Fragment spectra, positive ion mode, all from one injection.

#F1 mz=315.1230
strong (>30%): 105.0320 149.0593 [C9H9O2+]
medium (5-30%): 105.0590 150.0648 179.9543 197.0472 210.8621 259.9276 287.1092 294.9789
-> [M+H]+ of C18H18O5; best candidate, uncertain: Diethylene glycol dibenzoate, O=C(OCCOCCOC(=O)c1ccccc1)c1ccccc1. Class: Benzene and substituted derivatives. A better scan would help confirm this. Retention 0.0 min.
Structure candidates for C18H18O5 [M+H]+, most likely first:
- 68% Diethylene glycol dibenzoate, O=C(OCCOCCOC(=O)c1ccccc1)c1ccccc1
- 32% something else

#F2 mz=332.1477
strong (>30%): 105.0346 149.0590 [C9H9O2+ from *CCOC(=O)c1ccccc1]
medium (5-30%): 106.0368 150.0634 295.2009
weak (<5%): 131.0027 257.9794 263.1501 265.1363 275.1971
-> Likely Diethylene glycol dibenzoate, O=C(OCCOCCOC(=O)c1ccccc1)c1ccccc1 (C18H18O5, [M+NH4]+). Class: Benzene and substituted derivatives. A better scan would help confirm this. Retention 0.1 min.
Structure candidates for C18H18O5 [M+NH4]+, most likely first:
- 89% Diethylene glycol dibenzoate, O=C(OCCOCCOC(=O)c1ccccc1)c1ccccc1
- 11% something else

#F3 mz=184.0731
strong (>30%): 98.9845 [H4O4P+ loss of C5H11N] 124.9984
medium (5-30%): 86.0959 [C5H12N+ loss of H3PO4] 99.0167 116.9916 143.0074 184.0734 [C5H15NO4P+ (precursor)]
weak (<5%): 92.0587 168.1010
-> Ion formula C5H15NO4P+; adduct and structure open. A better scan would help confirm this. Retention 0.3 min.

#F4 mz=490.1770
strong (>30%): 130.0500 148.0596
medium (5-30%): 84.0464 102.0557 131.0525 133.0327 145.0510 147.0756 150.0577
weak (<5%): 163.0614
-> Reads as magnesium adduct ion (MgC17H30N4O11+). Retention 0.3 min.

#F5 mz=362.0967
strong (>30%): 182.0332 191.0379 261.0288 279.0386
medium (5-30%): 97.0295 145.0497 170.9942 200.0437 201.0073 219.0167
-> Mass differences fit C6H10O5 to 200.0437, C6H12O6 to 182.0332. Retention 0.4 min.

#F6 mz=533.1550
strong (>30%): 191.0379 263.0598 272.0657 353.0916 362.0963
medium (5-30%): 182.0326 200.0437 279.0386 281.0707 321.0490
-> Mass differences fit C6H12O6 to 353.0916. Tentative formulas, best first: C20H29N4O11S+ 0.15. Retention 0.4 min.

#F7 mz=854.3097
strong (>30%): 204.0862 [C8H14NO5+] 366.1392 [C14H24NO10+] 511.1628 [C20H31O15+]
medium (5-30%): 138.0552 [C7H8NO2+] 166.0847 168.0656 [C8H10NO3+] 186.0755 [C8H12NO4+] 205.0902 365.1058 [C14H21O11+] 512.1910
-> [M+H]+ of C32H55NO25; probably Glycan LNFP I, CC(=O)NC1C(OC2C(O)C(CO)OC(OC3C(CO)OC(O)C(O)C3O)C2O)OC(CO)C(O)C1OC1OC(CO)C(O)C(O)C1OC1OC(C)C(O)C(O)C1O or a near isomer. A better scan would help confirm this. Retention 0.5 min.
Structure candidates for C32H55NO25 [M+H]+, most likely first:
- 4% CC(=O)NC1C(OC2C(CO)OC(OC3C(CO)OC(O)C(O)C3O)C(O)C2O)OC(CO)C(OC2OC(CO)C(O)C(O)C2O)C1OC1OC(C)C(O)C(O)C1O
- 4% Glycan LNFP III, CC(=O)NC1C(OC2C(O)C(CO)OC(OC3C(CO)OC(O)C(O)C3O)C2O)OC(CO)C(OC2OC(CO)C(O)C(O)C2O)C1OC1OC(C)C(O)C(O)C1O
- 4% Glycan LNFP I, CC(=O)NC1C(OC2C(O)C(CO)OC(OC3C(CO)OC(O)C(O)C3O)C2O)OC(CO)C(O)C1OC1OC(CO)C(O)C(O)C1OC1OC(C)C(O)C(O)C1O
- 4% Lacto-N-fucopentaose-2, CC(=O)NC1C(OC2C(O)C(CO)OC(OC(C(O)CO)C(O)C(O)C=O)C2O)OC(CO)C(OC2OC(C)C(O)C(O)C2O)C1OC1OC(CO)C(O)C(O)C1O
- 3% CC(=O)NC1C(OC2C(O)C(CO)OC(OC3C(CO)OC(O)C(O)C3O)C2O)OC(CO)C(OC2OC(C)C(O)C(O)C2O)C1OC1OC(CO)C(O)C(O)C1O
- 81% something else

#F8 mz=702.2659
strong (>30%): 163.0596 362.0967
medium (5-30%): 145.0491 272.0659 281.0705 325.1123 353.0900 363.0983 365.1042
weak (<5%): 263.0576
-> No annotation. Retention 0.6 min.

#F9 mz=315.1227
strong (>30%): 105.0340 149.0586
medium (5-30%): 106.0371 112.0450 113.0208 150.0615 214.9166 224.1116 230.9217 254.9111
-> Ion formula C18H19O5+; adduct and structure open. A better scan would help confirm this. Retention 1.8 min.

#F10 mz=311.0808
strong (>30%): 108.0444 [C6H6NO+] 156.0764 [C6H10N3O2+ from *Nc1cc(OC)nc(OC)n1]
medium (5-30%): 92.0494 [C6H6N+ from *c1ccc(N)cc1] 154.0607 [C6H8N3O2+ from *Nc1cc(OC)nc(OC)n1] 156.0110 [C6H6NO2S+ from *S(=O)(=O)c1ccc(N)cc1] 173.0576 [C9H7N3O+•] 218.0226 [C6H8N3O4S+ from *S(=O)(=O)Nc1cc(OC)nc(OC)n1] 230.0806 245.1037 [C12H13N4O2+ loss of H2O2S] 311.0800 [C12H15N4O4S+ (precursor)]
-> Likely Sulfadimethoxine, COc1cc(NS(=O)(=O)c2ccc(N)cc2)nc(OC)n1 (C12H14N4O4S, [M+H]+). Class: Benzene and substituted derivatives. Retention 3.8 min.
Structure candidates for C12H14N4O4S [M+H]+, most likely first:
- 78% Sulfadimethoxine, COc1cc(NS(=O)(=O)c2ccc(N)cc2)nc(OC)n1
- 9% sulphamoprine, COc1cc(OC)nc(NS(=O)(=O)c2ccc(N)cc2)n1
- 5% Sulfadoxine, COc1ncnc(NS(=O)(=O)c2ccc(N)cc2)c1OC
- 8% something else

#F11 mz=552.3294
strong (>30%): 184.0724 [C5H15NO4P+]
medium (5-30%): 131.0281 149.0609 233.0425 [C5H14O8P+] 337.1092 430.2186 [C17H37NO9P+] 440.9964 441.5092 486.8190 534.3162 [C26H49NO8P+ loss of H2O]
-> Tentative composition C26H51NO9P+. Retention 4.9 min.

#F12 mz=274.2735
strong (>30%): 256.2633 [C16H34NO+ loss of H2O] 274.2737 [C16H36NO2+ (precursor)]
medium (5-30%): 127.0054 230.2487 [C14H32NO+ loss of C2H4O]
weak (<5%): 160.9908 173.0887 175.9691 181.0362 211.0641 231.2481
-> Tentative composition C16H36NO2+. Retention 5.3 min.

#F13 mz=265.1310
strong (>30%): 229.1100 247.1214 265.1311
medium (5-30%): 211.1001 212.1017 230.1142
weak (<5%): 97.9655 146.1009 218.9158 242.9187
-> Mass differences fit H2O to 247.1214, 2 H2O to 229.1100, 3 H2O to 211.1001. Tentative formulas, best first: C10H22N2O4P+ 0.85. If right, neutral C10H21N2O4P, [M+H]+. Retention 6.1 min.

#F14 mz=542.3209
strong (>30%): 146.9813 [C2H5NaO4P+] 184.0716 337.2770 [C24H35N+•] 483.2467 [C23H41NaO7P+ loss of C3H9N]
medium (5-30%): 338.2795 359.2601 457.2253 471.1619 484.2467 542.3179 [C26H50NNaO7P+ (precursor)]
-> Tentative composition C26H50NNaO7P+. Class: Glycerophospholipids. Retention 6.2 min.

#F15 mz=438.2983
strong (>30%): 266.2844 [C18H36N+]
medium (5-30%): 267.2869 279.0308 284.2973 285.2955 299.1144 364.2643 420.2870 [C21H43NO5P+ loss of H2O]
weak (<5%): 182.9364 195.0222
-> Probably LPE O-16:1, C21H44NO6P, as [M+H]+. A better scan would help confirm this. Retention 6.6 min.

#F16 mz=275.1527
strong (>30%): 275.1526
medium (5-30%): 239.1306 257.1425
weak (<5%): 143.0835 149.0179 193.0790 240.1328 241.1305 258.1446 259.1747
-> Mass differences fit H2O to 257.1425, 2 H2O to 239.1306. Retention 6.9 min.

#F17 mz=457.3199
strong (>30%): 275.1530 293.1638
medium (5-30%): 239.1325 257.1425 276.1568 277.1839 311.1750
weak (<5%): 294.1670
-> Tentative formulas, best first: C23H45N4O3S+ 0.10. Retention 6.9 min.

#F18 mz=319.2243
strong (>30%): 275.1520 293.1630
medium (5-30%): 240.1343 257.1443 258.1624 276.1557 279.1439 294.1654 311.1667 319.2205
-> Ion formula C18H32NaO3+; adduct and structure open. Another ion of the same compound would help confirm this. Some main peaks are unassigned, so the spectrum may be mixed. Retention 7.0 min.

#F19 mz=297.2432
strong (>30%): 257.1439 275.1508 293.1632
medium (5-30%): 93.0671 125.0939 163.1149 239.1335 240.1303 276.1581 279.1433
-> Tentative composition C18H33O3+. A better scan would help confirm this. Some main peaks are unassigned, so the spectrum may be mixed. Retention 7.0 min.

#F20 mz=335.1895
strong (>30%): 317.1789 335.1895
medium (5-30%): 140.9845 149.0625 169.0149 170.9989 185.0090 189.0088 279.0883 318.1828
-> Mass differences fit H2O to 317.1789. Retention 7.7 min.

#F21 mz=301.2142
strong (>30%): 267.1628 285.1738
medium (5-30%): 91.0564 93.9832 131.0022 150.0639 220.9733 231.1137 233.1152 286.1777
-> Tentative composition C20H29O2+. A better scan would help confirm this. Some main peaks are unassigned, so the spectrum may be mixed. Retention 7.8 min.

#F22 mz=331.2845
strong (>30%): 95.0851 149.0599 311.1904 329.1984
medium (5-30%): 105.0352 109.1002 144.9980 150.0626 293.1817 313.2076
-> Ion formula C19H39O4+; adduct and structure open. A better scan would help confirm this. Some main peaks are unassigned, so the spectrum may be mixed. Retention 7.9 min.

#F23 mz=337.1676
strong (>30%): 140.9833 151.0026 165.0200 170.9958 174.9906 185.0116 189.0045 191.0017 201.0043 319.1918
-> Likely metal adduct ion. Retention 8.1 min.

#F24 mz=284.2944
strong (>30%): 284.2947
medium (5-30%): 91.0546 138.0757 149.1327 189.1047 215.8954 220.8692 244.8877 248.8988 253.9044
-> Tentative composition C18H38NO+. Retention 8.5 min.

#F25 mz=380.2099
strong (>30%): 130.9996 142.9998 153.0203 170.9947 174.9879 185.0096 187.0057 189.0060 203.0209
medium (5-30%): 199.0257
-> Likely metal adduct ion. Retention 8.5 min.

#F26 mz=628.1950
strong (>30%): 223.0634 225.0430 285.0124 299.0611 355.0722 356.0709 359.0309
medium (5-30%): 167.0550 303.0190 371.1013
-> Likely siloxane background ion. Retention 9.0 min.

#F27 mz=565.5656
strong (>30%): 282.2785 [C18H36NO+] 310.3096 [C20H40NO+]
medium (5-30%): 202.8961 217.8864 281.2994 283.2848 299.3058 [C18H39N2O+] 309.3267 [C20H41N2+] 311.3130 327.3398
-> [M+H]+ of C36H72N2O2; probably N-[2-(hexadecanoylamino)ethyl]octadecanamide, CCCCCCCCCCCCCCCCCC(=O)NCCNC(=O)CCCCCCCCCCCCCCC or a near isomer. Class: Fatty Acyls. A better scan would help confirm this. Retention 9.1 min.
Structure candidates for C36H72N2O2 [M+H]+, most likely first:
- 74% N-[2-(hexadecanoylamino)ethyl]octadecanamide, CCCCCCCCCCCCCCCCCC(=O)NCCNC(=O)CCCCCCCCCCCCCCC
- 26% something else

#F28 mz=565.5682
strong (>30%): 282.2798 [C18H36NO+] 310.3110 [C20H40NO+]
medium (5-30%): 99.0841 281.2942 [C18H37N2+] 283.2802 299.3045 [C18H39N2O+] 309.3303 311.3152 327.3329 329.3408 [C21H45O2+]
-> [M+H]+ of C36H72N2O2; probably N-[2-(hexadecanoylamino)ethyl]octadecanamide, CCCCCCCCCCCCCCCCCC(=O)NCCNC(=O)CCCCCCCCCCCCCCC or a near isomer. Class: Fatty Acyls. A better scan would help confirm this. Retention 9.1 min.
Structure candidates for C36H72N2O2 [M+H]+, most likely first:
- 72% N-[2-(hexadecanoylamino)ethyl]octadecanamide, CCCCCCCCCCCCCCCCCC(=O)NCCNC(=O)CCCCCCCCCCCCCCC
- 28% something else

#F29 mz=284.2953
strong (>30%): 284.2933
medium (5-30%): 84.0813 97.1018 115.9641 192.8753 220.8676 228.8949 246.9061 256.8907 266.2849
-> Ion formula C18H38NO+; adduct and structure open. Retention 9.3 min.

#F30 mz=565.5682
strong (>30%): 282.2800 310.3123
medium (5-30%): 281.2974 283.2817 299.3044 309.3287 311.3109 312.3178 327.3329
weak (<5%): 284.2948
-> Ion formula C36H73N2O2+; adduct and structure open. A better scan would help confirm this. Retention 9.5 min.

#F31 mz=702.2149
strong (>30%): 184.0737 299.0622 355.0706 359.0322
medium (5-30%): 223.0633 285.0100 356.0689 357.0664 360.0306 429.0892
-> Likely siloxane background ion. Retention 9.6 min.

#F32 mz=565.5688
strong (>30%): 282.2799 [C18H36NO+] 310.3121
medium (5-30%): 281.2950 [C18H37N2+] 283.2821 299.3071 [C18H39N2O+] 300.3091 309.3279 [C20H41N2+] 311.3143 327.3405
weak (<5%): 191.0177
-> Tentatively N-[2-(hexadecanoylamino)ethyl]octadecanamide, CCCCCCCCCCCCCCCCCC(=O)NCCNC(=O)CCCCCCCCCCCCCCC or a related isomer (C36H72N2O2, [M+H]+). A better scan would help confirm this. Retention 9.6 min.
Structure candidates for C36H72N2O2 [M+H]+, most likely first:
- 59% N-[2-(hexadecanoylamino)ethyl]octadecanamide, CCCCCCCCCCCCCCCCCC(=O)NCCNC(=O)CCCCCCCCCCCCCCC
- 41% something else

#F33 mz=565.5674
strong (>30%): 282.2804 [C18H36NO+] 310.3114 [C20H40NO+]
medium (5-30%): 281.2953 [C18H37N2+] 283.2854 299.3094 309.3266 [C20H41N2+] 311.3185 327.3350 565.5671 [C36H73N2O2+ (precursor)]
weak (<5%): 328.3392
-> [M+H]+ of C36H72N2O2; probably N-[2-(hexadecanoylamino)ethyl]octadecanamide, CCCCCCCCCCCCCCCCCC(=O)NCCNC(=O)CCCCCCCCCCCCCCC or a near isomer. Class: Fatty Acyls. Retention 9.6 min.
Structure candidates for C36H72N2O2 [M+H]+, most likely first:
- 73% N-[2-(hexadecanoylamino)ethyl]octadecanamide, CCCCCCCCCCCCCCCCCC(=O)NCCNC(=O)CCCCCCCCCCCCCCC
- 27% something else

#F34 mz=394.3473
strong (>30%): 394.3468 [C28H44N+ (precursor)]
medium (5-30%): 134.0970 [C9H12N+] 322.2538 [C23H32N+ loss of C5H12]
weak (<5%): 135.0991 136.1031 251.1678 253.1743 280.7874 323.2596 355.2498
-> [M+H]+ of C28H43N; best candidate, uncertain: DODPA, CC(C)(C)CC(C)(C)c1ccc(Nc2ccc(C(C)(C)CC(C)(C)C)cc2)cc1. Class: Benzene and substituted derivatives. Retention 9.9 min.
Structure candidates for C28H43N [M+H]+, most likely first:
- 69% DODPA, CC(C)(C)CC(C)(C)c1ccc(Nc2ccc(C(C)(C)CC(C)(C)C)cc2)cc1
- 12% CCCCCC(C)(C)c1ccc(Nc2ccc(C(C)(C)CCCCC)cc2)cc1
- 4% CCC(C)(C)C(C)(C)c1ccc(Nc2ccc(C(C)(C)C(C)(C)CC)cc2)cc1
- 15% something else

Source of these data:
Species: Homo sapiens
MS platform: maXis
Study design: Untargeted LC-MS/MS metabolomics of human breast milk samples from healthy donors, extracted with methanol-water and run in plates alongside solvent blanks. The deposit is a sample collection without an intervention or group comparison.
Extract: methanol-water (4:1)
Clinical group: healthy
Material: breast milk
Method: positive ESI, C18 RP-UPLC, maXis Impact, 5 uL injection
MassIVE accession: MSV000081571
